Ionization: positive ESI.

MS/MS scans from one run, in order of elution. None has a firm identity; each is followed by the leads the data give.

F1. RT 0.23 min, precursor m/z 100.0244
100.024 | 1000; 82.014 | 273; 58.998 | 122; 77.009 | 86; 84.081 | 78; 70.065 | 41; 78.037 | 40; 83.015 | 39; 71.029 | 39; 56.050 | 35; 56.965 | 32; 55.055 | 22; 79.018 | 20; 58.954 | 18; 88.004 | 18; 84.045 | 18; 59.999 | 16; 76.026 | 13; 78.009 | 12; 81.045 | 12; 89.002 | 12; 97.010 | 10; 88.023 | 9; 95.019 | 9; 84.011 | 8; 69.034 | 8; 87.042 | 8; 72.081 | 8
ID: Probably not a sample metabolite as such: magnesium adduct ion, MgC2H6NO2+.

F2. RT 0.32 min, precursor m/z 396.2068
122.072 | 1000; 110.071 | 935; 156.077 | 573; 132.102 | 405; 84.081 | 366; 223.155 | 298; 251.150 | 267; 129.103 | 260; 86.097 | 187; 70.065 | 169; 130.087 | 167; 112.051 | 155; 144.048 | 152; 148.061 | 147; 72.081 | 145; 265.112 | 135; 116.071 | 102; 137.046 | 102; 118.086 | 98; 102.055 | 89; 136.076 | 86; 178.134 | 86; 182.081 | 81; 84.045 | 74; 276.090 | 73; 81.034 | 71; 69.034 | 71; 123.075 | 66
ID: Low-mass fragments fit 156.077 C6H10N3O2+, 122.072 C6H8N3+, 110.071 C5H8N3+. Often a marker: 110.071 (histidine immonium); isomers are possible. Ranked ion formulas (unconfirmed): C18H30N5O3S+ (score 0.35, explains 96%). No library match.

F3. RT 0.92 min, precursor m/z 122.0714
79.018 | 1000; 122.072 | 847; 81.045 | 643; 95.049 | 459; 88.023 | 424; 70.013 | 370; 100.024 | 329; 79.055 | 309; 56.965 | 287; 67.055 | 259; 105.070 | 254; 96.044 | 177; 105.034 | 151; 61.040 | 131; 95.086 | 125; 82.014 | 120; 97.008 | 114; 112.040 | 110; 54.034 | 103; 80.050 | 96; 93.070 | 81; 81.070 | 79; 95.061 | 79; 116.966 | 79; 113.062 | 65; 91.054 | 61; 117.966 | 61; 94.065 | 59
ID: The ion is C6H8N3+. May be an in-source fragment.

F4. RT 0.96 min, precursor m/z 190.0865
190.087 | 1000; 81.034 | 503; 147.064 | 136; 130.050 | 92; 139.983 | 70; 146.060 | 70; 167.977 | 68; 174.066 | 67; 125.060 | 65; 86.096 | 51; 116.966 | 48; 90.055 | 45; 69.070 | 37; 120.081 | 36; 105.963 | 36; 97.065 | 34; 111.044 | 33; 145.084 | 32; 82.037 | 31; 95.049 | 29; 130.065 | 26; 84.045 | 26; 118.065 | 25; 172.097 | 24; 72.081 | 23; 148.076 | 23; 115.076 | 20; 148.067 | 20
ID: Likely formula C11H11NO2 ([M+H]+, ion C11H12NO2+).

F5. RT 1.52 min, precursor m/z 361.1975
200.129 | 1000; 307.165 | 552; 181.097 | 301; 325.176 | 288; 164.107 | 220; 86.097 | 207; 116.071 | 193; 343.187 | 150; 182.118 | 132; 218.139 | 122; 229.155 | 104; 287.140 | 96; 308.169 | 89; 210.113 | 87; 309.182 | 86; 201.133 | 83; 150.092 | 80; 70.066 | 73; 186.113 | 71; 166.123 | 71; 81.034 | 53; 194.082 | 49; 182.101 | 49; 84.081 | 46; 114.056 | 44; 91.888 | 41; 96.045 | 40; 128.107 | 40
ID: Precursor loses H2O to 343.187, 2 H2O to 325.176, 3 H2O to 307.165, C5H8O4 to 229.155. Likely formula C16H28N2O7 ([M+H]+, ion C16H29N2O7+).

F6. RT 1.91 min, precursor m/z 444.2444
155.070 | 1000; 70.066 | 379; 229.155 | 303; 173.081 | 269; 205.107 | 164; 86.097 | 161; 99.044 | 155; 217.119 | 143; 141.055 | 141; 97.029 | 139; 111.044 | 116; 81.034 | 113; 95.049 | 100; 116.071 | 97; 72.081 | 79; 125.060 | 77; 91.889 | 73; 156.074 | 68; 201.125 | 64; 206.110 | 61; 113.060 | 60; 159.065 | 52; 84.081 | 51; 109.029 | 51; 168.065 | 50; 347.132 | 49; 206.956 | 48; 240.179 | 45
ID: Fragment formulas: 205.107 C9H17O5+, 173.081 C8H13O4+, 155.070 C8H11O3+. Ion formula probably C18H38NO11+.

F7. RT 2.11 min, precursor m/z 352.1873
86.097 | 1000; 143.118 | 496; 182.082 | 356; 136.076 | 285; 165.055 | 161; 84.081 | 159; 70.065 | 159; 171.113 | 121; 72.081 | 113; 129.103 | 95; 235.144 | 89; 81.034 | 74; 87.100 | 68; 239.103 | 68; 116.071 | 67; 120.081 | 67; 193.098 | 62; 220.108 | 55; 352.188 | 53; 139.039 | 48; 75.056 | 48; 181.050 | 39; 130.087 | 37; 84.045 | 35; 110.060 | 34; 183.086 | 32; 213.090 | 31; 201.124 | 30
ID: [M+H]+ of C17H25N3O5; a weak lead is Gly-Ile-Tyr, CCC(C)C(NC(=O)CN)C(=O)NC(Cc1ccc(O)cc1)C(=O)O or something close to it.
Structure candidates for C17H25N3O5 [M+H]+, most likely first: Gly-Leu-Tyr, CC(C)CC(NC(=O)CN)C(=O)NC(Cc1ccc(O)cc1)C(=O)O: 0.07; Gly-Ile-Tyr, CCC(C)C(NC(=O)CN)C(=O)NC(Cc1ccc(O)cc1)C(=O)O: 0.06; Ile-Gly-Tyr, CCC(C)C(N)C(=O)NCC(=O)NC(Cc1ccc(O)cc1)C(=O)O: 0.06; Leu-Gly-Tyr, CC(C)CC(N)C(=O)NCC(=O)NC(Cc1ccc(O)cc1)C(=O)O: 0.05; not listed: 0.76

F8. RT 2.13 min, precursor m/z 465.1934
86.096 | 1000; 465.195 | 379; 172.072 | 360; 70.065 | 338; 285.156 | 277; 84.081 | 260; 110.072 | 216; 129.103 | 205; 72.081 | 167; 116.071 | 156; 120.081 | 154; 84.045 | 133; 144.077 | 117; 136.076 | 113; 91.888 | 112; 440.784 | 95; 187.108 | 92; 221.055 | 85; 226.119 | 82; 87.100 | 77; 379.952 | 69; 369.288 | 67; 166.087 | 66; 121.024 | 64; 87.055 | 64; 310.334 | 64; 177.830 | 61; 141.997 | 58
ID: Low-mass fragments fit 172.072 C6H10N3O3+, 86.096 C5H12N+, 70.065 C4H8N+. Often a marker: 86.096 (leucine or isoleucine immonium), 70.065 (proline immonium); isomers are possible. Formula: undetermined. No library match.

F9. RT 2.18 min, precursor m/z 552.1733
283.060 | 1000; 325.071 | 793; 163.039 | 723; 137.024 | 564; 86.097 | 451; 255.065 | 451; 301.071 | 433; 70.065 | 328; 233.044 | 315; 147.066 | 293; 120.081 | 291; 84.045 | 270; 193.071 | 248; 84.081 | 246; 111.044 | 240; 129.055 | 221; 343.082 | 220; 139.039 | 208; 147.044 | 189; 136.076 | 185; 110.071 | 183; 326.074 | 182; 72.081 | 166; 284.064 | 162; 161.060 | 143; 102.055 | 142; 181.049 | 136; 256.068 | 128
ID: Ion formula probably C25H30NO13+.

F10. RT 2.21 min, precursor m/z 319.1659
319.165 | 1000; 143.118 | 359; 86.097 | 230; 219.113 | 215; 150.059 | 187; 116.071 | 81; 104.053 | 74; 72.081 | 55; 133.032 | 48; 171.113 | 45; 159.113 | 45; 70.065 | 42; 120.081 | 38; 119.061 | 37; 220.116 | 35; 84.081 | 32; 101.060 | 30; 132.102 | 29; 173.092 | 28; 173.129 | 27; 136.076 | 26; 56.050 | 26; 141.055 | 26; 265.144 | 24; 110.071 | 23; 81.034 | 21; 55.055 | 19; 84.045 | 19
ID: Ion formula probably C17H23N2O4+. Another ion of the same compound would help confirm this.

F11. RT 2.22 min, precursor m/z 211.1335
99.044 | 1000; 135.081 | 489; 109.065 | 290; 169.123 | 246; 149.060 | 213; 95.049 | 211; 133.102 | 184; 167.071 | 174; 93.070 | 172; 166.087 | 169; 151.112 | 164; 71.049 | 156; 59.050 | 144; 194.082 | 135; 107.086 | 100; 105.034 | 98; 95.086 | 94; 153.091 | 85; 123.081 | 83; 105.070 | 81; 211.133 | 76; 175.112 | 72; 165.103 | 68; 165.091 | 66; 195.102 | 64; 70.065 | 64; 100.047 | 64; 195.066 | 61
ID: Precursor loses C2H2O to 169.123, C2H4O2 to 151.112. Fragments: 135.081 C9H11O+, 99.044 C5H7O2+. Likely formula C12H18O3 ([M+H]+, ion C12H19O3+).

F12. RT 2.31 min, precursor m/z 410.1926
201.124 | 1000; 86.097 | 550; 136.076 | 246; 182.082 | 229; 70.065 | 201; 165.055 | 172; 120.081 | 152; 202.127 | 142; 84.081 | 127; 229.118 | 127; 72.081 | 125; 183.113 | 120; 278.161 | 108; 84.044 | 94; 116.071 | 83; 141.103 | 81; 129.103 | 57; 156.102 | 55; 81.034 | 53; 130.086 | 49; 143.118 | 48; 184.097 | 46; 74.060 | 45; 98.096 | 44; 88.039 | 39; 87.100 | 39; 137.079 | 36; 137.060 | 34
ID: [M+H]+ of C19H27N3O7; a weak lead is Asp-Ile-Tyr, CCC(C)C(NC(=O)C(N)CC(=O)O)C(=O)NC(Cc1ccc(O)cc1)C(=O)O or something close to it.
Structure candidates for C19H27N3O7 [M+H]+, most likely first: Asp-Ile-Tyr, CCC(C)C(NC(=O)C(N)CC(=O)O)C(=O)NC(Cc1ccc(O)cc1)C(=O)O: 0.32; Asp-Leu-Tyr, CC(C)CC(NC(=O)C(N)CC(=O)O)C(=O)NC(Cc1ccc(O)cc1)C(=O)O: 0.08; not listed: 0.60

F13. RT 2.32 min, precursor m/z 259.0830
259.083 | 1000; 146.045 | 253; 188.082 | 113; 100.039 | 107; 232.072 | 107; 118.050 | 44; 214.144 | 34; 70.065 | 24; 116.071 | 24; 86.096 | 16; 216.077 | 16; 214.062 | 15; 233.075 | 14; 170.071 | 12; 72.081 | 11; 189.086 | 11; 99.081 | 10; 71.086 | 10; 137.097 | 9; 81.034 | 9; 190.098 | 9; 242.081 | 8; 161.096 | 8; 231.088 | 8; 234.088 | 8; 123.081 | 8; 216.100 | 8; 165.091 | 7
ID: Precursor loses HCN to 232.072. Low-mass fragments fit 118.050 C4H8NO3+, 100.039 C4H6NO2+, 70.065 C4H8N+. Formula: undetermined. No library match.

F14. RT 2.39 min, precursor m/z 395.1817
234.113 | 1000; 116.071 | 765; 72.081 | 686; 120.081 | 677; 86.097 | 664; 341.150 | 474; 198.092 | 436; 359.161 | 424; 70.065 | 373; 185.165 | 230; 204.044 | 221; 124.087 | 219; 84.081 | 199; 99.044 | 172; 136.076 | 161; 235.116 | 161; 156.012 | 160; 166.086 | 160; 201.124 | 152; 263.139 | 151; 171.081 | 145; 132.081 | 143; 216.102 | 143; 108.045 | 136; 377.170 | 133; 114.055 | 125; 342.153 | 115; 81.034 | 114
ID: Precursor loses 2 H2O to 359.161, 3 H2O to 341.150, C5H8O4 to 263.139. Likely formula C19H26N2O7 ([M+H]+, ion C19H27N2O7+).

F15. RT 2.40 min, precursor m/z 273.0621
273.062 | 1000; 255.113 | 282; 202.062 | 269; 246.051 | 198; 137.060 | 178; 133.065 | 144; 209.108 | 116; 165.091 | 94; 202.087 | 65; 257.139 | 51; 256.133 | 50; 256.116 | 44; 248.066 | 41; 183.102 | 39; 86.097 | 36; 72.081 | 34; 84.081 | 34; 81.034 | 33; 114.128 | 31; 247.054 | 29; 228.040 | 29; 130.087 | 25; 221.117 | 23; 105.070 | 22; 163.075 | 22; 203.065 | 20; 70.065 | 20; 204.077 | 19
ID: Precursor loses HCN to 246.051, CH3NO to 228.040. Low-mass fragments fit 137.060 C8H9O2+, 86.097 C5H12N+, 72.081 C4H10N+. Formula: undetermined. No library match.

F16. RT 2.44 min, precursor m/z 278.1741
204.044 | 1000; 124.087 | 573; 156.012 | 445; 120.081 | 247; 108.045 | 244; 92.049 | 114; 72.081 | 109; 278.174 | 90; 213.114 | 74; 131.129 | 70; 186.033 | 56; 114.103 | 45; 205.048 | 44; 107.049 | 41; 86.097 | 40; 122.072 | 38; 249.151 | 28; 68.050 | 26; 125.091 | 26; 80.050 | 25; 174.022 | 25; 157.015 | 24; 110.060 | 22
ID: Ion formula probably C16H24NO3+. Much of the strong signal is not assigned to this ion.

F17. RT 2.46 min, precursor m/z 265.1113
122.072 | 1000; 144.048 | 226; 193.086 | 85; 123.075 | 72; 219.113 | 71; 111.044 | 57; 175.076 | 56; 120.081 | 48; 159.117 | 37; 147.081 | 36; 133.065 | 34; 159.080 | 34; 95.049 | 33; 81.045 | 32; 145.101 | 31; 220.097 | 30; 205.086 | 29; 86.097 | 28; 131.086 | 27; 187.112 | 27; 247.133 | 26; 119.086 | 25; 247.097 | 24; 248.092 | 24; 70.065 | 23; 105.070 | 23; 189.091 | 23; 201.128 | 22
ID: Fragment formulas: 144.048 C6H10NOS+, 122.072 C6H8N3+, 120.081 C8H10N+. Ion formula probably C12H17N4OS+.

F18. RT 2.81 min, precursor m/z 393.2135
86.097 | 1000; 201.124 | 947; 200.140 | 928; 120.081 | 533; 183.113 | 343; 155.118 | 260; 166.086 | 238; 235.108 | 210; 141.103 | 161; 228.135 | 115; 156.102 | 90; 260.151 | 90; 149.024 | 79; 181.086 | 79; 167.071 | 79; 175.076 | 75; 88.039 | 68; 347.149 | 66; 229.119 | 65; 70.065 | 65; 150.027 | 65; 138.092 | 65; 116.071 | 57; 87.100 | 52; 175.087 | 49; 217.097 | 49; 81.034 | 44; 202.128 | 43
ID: [M+H]+ of C19H28N4O5; a weak lead is Asn-Ile-Phe, CCC(C)C(NC(=O)C(N)CC(N)=O)C(=O)NC(Cc1ccccc1)C(=O)O or something close to it. Likely class: Polypeptides.

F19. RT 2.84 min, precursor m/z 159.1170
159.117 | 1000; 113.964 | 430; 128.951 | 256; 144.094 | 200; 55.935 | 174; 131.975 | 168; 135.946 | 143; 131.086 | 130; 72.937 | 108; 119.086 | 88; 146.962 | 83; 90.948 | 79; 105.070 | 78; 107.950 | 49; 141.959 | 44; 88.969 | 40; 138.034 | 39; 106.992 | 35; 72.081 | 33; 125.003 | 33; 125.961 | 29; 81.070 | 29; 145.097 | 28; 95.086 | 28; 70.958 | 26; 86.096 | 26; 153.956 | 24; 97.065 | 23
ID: Precursor loses C2H4 to 131.086. The ion is C12H15+. May be an in-source fragment.
